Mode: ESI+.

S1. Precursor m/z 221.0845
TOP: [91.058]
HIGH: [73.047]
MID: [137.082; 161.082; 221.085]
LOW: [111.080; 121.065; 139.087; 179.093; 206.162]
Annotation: Reads as metal adduct ion. RT = 0.5 min

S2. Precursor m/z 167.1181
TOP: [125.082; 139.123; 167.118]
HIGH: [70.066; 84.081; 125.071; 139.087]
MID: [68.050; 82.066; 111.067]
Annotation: Composition C9H15N2O+; not identified further. RT = 0.3 min

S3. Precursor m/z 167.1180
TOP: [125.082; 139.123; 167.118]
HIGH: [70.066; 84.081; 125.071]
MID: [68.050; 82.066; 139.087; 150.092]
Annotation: Composition C9H15N2O+; not identified further. RT = 0.4 min

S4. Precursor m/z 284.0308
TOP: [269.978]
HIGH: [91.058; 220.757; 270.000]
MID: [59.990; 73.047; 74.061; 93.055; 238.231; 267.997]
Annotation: Reads as inorganic or metal-containing ion. A better scan would help confirm this. RT = 0.4 min

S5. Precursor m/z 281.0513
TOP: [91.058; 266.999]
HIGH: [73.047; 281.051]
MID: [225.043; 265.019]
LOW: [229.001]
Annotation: Reads as siloxane background ion. RT = 0.4 min

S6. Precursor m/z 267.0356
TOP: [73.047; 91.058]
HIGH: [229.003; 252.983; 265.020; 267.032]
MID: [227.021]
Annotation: Probably not a sample metabolite as such: iron adduct ion, FeC8H19O4S+. A better scan would help confirm this. RT = 0.4 min

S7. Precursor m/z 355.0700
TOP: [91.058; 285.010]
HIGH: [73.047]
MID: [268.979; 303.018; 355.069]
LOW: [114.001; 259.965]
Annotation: Reads as siloxane background ion. RT = 0.3 min

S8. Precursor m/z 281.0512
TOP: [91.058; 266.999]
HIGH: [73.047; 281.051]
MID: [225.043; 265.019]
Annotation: Reads as siloxane background ion. RT = 0.5 min

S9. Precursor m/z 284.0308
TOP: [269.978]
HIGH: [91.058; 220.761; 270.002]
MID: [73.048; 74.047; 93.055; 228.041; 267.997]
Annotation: Reads as inorganic or metal-containing ion. A better scan would help confirm this. RT = 0.5 min

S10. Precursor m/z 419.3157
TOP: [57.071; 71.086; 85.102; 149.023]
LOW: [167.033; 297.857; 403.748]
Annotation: C26H43O4+; most likely C26H42O4 as [M+H]+. No structure assigned. Class: Benzene and substituted derivatives. RT = 0.5 min.
Ranked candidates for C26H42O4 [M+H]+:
- Diisononyl phthalate, CC(C)CCCCCCOC(=O)c1ccccc1C(=O)OCCCCCCC(C)C (30%)
- Bis(3,5,5-trimethylhexyl) phthalate, CC(CCOC(=O)c1ccccc1C(=O)OCCC(C)CC(C)(C)C)CC(C)(C)C (5%)
- bis(2,4-dimethylheptyl) benzene-1,2-dicarboxylate, CCCC(C)CC(C)COC(=O)c1ccccc1C(=O)OCC(C)CC(C)CCC (3%)
- none of these (62%)

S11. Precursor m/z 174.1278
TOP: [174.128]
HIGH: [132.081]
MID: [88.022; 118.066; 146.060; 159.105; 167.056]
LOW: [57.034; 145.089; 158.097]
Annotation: [M+H]+ of C12H15N; best candidate, uncertain: 2,2,4-Trimethyl-1,2-dihydroquinoline, CC1=CC(C)(C)Nc2ccccc21. RT = 0.4 min.
Ranked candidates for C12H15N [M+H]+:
- 2,2,4-Trimethyl-1,2-dihydroquinoline, CC1=CC(C)(C)Nc2ccccc21 (67%)
- none of these (33%)

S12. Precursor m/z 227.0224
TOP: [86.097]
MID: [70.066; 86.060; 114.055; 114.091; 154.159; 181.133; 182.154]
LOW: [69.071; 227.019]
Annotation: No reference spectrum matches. No confident formula. RT = 0.4 min

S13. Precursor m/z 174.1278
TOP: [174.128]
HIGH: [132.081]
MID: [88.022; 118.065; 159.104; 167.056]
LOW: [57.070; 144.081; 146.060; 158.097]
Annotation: [M+H]+ of C12H15N; best candidate, uncertain: 2,2,4-Trimethyl-1,2-dihydroquinoline, CC1=CC(C)(C)Nc2ccccc21. RT = 0.4 min.
Ranked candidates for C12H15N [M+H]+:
- 2,2,4-Trimethyl-1,2-dihydroquinoline, CC1=CC(C)(C)Nc2ccccc21 (66%)
- none of these (34%)

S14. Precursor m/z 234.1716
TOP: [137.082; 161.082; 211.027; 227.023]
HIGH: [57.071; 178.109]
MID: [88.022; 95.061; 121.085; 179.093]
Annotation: Best ion formula, uncertain: C12H20N5+. The call may need more than this one scan. RT = 0.4 min

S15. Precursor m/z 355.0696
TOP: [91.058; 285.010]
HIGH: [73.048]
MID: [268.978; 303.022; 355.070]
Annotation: Reads as siloxane background ion. RT = 0.4 min

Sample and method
Organism or sample type: Bacillus subtilis
Treatment: sulfadimethoxine
Title: ChemProp2-Xenobiotic Metabolism
